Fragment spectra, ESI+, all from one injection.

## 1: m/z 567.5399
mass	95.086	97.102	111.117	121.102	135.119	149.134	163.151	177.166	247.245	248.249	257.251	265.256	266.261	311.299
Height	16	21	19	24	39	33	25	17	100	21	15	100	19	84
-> Ion formula C36H71O4+; adduct and structure open. Much of the strong signal is not assigned to this ion. It comes off at 611 s.

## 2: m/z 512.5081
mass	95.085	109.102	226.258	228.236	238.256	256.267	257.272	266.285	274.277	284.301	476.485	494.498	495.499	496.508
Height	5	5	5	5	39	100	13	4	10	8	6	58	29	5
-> Ion formula C32H66NO3+; adduct and structure open. Much of the strong signal is not assigned to this ion. It comes off at 628 s.

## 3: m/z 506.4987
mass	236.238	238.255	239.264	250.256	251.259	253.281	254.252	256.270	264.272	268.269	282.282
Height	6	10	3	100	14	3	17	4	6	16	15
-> Ion formula probably C33H64NO2+. This scan alone may not settle the call. Much of the strong signal is not assigned to this ion. It comes off at 635 s.

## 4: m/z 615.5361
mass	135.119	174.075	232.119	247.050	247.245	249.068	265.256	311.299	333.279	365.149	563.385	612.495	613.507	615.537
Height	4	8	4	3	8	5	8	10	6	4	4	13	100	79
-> Ion formula C38H72NaO4+; adduct and structure open. This ion alone may not settle the call. Much of the strong signal is not assigned to this ion. It comes off at 635 s.

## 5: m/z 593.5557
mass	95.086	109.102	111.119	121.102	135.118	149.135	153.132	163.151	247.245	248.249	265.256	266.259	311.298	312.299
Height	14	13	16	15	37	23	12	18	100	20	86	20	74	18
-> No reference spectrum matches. No formula scored well. Fragments with one fitting formula: 135.118 C10H15+, 121.102 C9H13+, 109.102 C8H13+, 95.086 C7H11+. It comes off at 651 s.

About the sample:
Organism: Homo sapiens
Mass spectrometer: maXis
Preparation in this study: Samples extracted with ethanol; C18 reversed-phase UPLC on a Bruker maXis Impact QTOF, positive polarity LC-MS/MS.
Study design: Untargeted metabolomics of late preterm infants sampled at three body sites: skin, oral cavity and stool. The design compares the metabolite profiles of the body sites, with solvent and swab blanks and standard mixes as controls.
Clinical group: healthy late preterm infant
Material: feces
Method: C18 RP-UPLC maXis Impact positive mode
MassIVE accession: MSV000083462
